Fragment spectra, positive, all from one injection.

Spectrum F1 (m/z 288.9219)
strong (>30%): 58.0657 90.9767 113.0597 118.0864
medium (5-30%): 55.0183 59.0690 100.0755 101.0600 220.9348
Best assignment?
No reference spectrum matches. No formula scored well. By mass alone: 58.0657 C3H8N+, 55.0183 C3H3O+. Retention time: 2.8 min.

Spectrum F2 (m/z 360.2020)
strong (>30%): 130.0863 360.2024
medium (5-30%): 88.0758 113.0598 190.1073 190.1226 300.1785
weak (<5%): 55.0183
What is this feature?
Tentative composition C17H30NO7+. This scan alone may not settle the call. Confidence 0.85. Retention time: 2.9 min.
Fragment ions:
55.0183 = C3H3O+
88.0758 = C4H10NO+
113.0598 = C6H9O2+
130.0863 = C6H12NO2+
190.1073 = C8H16NO4+
190.1226 = C12H16NO+
360.2024 = C17H30NO7+ (precursor)

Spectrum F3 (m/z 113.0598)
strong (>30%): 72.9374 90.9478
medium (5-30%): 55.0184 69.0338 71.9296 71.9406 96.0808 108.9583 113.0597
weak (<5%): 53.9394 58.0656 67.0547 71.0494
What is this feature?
Ion formula C6H9O2+; adduct and structure open. This scan alone may not settle the call. Some main peaks are unassigned, so the spectrum may be mixed. Retention time: 2.9 min.

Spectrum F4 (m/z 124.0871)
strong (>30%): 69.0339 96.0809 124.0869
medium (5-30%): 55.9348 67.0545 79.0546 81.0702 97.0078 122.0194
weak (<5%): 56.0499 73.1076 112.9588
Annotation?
Tentative composition C6H10N3+. Retention time: 2.9 min.

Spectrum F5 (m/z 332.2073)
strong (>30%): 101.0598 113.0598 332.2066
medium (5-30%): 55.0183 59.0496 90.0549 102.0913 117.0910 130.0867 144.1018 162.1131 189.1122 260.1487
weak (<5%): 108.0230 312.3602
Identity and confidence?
Tentatively the lipid CAR 9:1;O2 (C16H29NO6, [M+H]+). This scan alone may not settle the call. Confidence 0.65. Retention time: 3.0 min.
Fragment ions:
55.0183 = C3H3O+
59.0496 = C3H7O+
90.0549 = C3H8NO2+
101.0598 = C5H9O2+
102.0913 = C5H12NO+
113.0598 = C6H9O2+
117.0910 = C6H13O2+
130.0867 = C6H12NO2+
144.1018 = C7H14NO2+
162.1131 = C7H16NO3+
189.1122 = C9H17O4+
260.1487 = C12H22NO5+ loss of C4H8O
332.2066 = C16H30NO6+ (precursor)

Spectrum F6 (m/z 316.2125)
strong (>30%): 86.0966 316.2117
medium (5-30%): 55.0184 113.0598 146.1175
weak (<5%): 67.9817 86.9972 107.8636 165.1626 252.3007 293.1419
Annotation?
Ion C16H30NO5+, likely [M+H]+ of C16H29NO5; structure open. This scan alone may not settle the call. Confidence 0.72. Retention time: 3.0 min.
Fragment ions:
55.0184 = C3H3O+
86.0966 = C5H12N+
113.0598 = C6H9O2+
146.1175 = C7H16NO2+
316.2117 = C16H30NO5+ (precursor)
Chance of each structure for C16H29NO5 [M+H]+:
CC(C)CC(NC(=O)CCCCCCCCC(=O)O)C(=O)O (in silico), p=0.07
CCC(C)C(NC(=O)CCCCCCCCC(=O)O)C(=O)O (in silico), p=0.04
something else, p=0.89

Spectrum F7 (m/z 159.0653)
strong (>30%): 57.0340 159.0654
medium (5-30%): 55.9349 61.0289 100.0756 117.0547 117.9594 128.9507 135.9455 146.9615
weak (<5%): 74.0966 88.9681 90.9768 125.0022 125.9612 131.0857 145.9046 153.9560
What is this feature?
Tentative composition C7H11O4+. Possibly formed in the source. Confidence 0.82. Retention time: 3.0 min.
Fragment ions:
57.0340 = C3H5O+
61.0289 = C2H5O2+ loss of C5H6O2
117.0547 = C5H9O3+ loss of C2H2O
159.0654 = C7H11O4+ (precursor)

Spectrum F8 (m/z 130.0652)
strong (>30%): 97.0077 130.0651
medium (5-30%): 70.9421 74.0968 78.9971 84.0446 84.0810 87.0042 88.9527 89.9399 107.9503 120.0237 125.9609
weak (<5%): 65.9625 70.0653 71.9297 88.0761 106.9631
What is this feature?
Tentative composition C9H8N+. Some main peaks are unassigned, so the spectrum may be mixed. Retention time: 3.0 min.

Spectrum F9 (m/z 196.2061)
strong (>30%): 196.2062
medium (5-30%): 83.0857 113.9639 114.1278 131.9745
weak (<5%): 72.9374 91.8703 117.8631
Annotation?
Ion formula C13H26N+; adduct and structure open. Retention time: 3.1 min.

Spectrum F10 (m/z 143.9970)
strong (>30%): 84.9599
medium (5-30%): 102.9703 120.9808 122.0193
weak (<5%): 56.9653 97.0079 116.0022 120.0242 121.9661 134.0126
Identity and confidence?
Reads as inorganic or metal-containing ion. Confidence 0.80. Retention time: 3.2 min.

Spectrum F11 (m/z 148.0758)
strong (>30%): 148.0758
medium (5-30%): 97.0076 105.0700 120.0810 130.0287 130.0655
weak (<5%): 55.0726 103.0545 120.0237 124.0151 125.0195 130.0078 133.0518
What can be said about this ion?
Ion C9H10NO+, likely [M+H]+ of C9H9NO; structure open. Retention time: 3.2 min.

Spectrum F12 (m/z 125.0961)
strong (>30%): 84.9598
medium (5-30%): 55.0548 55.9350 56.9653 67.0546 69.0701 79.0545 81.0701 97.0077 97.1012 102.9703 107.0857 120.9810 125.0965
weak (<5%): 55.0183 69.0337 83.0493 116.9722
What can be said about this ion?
Ion C8H13O+, likely [M+H]+ of C8H12O; structure open. Some main peaks are unassigned, so the spectrum may be mixed. Retention time: 3.3 min.

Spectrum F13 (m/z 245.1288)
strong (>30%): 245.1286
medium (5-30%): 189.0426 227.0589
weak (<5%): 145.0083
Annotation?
Tentative composition C14H17N2O2+. Retention time: 3.3 min.

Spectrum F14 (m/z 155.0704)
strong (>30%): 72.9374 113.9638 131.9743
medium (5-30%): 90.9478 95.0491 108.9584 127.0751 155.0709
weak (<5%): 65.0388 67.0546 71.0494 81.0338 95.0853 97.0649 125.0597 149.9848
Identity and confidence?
Ion formula C8H11O3+; adduct and structure open. Some main peaks are unassigned, so the spectrum may be mixed. Retention time: 3.3 min.

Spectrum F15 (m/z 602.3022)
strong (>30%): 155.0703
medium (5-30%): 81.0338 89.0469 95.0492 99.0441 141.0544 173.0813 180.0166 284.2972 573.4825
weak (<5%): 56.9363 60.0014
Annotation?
Ion C25H48NO15+, likely [M+NH4]+ of C25H44O15; structure open. Confidence 0.86. Retention time: 3.3 min.
Fragment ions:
81.0338 = C5H5O+
95.0492 = C6H7O+
99.0441 = C5H7O2+
141.0544 = C7H9O3+
155.0703 = C8H11O3+
173.0813 = C8H13O4+

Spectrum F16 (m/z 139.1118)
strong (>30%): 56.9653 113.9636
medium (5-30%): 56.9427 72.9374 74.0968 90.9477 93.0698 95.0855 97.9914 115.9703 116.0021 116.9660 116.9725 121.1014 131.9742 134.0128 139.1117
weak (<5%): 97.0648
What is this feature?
Ion formula C9H15O+; adduct and structure open. This scan alone may not settle the call. Some main peaks are unassigned, so the spectrum may be mixed. Retention time: 3.4 min.

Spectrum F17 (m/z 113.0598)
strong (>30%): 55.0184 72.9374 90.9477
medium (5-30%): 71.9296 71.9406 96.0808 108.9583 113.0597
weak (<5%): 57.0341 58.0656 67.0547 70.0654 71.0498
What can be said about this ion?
Ion formula C6H9O2+; adduct and structure open. This scan alone may not settle the call. Some main peaks are unassigned, so the spectrum may be mixed. Retention time: 3.4 min.

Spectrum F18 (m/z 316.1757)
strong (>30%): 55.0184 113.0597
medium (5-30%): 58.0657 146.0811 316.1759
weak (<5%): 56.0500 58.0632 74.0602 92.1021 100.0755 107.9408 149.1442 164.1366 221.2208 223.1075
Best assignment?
Tentative composition C15H26NO6+. Confidence 0.83. Retention time: 3.4 min.
Fragment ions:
55.0184 = C3H3O+
58.0657 = C3H8N+
113.0597 = C6H9O2+
146.0811 = C6H12NO3+
316.1759 = C15H26NO6+ (precursor)

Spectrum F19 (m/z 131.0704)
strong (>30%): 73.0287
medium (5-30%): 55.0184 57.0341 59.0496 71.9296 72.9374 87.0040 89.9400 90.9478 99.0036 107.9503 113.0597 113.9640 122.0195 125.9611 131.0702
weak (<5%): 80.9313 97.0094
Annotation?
Tentative composition C6H11O3+. Some main peaks are unassigned, so the spectrum may be mixed. Retention time: 3.4 min.

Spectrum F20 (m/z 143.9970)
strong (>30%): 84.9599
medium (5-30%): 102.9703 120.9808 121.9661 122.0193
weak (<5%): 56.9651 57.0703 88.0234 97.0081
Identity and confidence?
Reads as inorganic or metal-containing ion. Confidence 0.80. Retention time: 3.6 min.

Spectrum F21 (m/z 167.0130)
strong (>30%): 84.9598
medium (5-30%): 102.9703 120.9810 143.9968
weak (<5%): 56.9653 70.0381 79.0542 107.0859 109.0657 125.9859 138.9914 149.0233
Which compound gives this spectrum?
Reads as inorganic or metal-containing ion. Confidence 0.80. Retention time: 3.7 min.

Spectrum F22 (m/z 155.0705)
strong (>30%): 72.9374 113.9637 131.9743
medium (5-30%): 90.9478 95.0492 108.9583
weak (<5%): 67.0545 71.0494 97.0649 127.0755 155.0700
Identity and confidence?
Ion formula C8H11O3+; adduct and structure open. Some main peaks are unassigned, so the spectrum may be mixed. Retention time: 3.7 min.

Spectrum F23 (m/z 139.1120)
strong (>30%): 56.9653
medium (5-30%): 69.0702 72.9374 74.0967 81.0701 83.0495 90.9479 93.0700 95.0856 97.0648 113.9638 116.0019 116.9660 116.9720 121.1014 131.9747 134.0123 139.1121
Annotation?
Ion formula C9H15O+; adduct and structure open. Some main peaks are unassigned, so the spectrum may be mixed. Retention time: 3.7 min.

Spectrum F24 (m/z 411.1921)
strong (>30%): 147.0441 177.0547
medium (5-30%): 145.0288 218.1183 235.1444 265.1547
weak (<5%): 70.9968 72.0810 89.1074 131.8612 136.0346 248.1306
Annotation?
Likely COc1cc(C=CC(=O)NCCCCNC(=O)C=Cc2ccc(O)cc2)ccc1O (C23H26N2O5, [M+H]+). Class: Cinnamic acids and derivatives. Confidence 0.72. Retention time: 3.7 min.
Fragment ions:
145.0288 = C9H5O2+
147.0441 = C9H7O2+ coumaroyl acylium
177.0547 = C10H9O3+ feruloyl acylium
218.1183 = C13H16NO2+ from *CCCCNC(=O)C=Cc1ccc(O)cc1
235.1444 = C13H19N2O2+ from *NCCCCNC(=O)C=Cc1ccc(O)cc1
265.1547 = C14H21N2O3+
Chance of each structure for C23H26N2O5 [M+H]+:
COc1cc(C=CC(=O)NCCCCNC(=O)C=Cc2ccc(O)cc2)ccc1O, p=0.72
Coumaroyl feruloylputrescine, COc1cc(C=CC(=O)N(CCCCN)C(=O)C=Cc2ccc(O)cc2)ccc1O, p=0.04
something else, p=0.24

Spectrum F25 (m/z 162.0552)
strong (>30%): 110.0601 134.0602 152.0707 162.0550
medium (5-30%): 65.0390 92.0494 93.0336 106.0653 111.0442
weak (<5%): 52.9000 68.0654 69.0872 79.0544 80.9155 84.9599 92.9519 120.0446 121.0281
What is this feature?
Ion formula C9H8NO2+; adduct and structure open. Confidence 0.99. Retention time: 3.8 min.
Fragment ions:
65.0390 = C5H5+ loss of C4H3NO2
79.0544 = C6H7+ loss of C3HNO2
92.0494 = C6H6N+ loss of C3H2O2
93.0336 = C6H5O+ loss of C3H3NO
106.0653 = C7H8N+ loss of C2O2
121.0281 = C7H5O2+ loss of C2H3N
134.0602 = C8H8NO+ loss of CO
162.0550 = C9H8NO2+ (precursor)

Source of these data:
MS platform: Q Exactive
Method: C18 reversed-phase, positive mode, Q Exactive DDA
Run type: blank
Project: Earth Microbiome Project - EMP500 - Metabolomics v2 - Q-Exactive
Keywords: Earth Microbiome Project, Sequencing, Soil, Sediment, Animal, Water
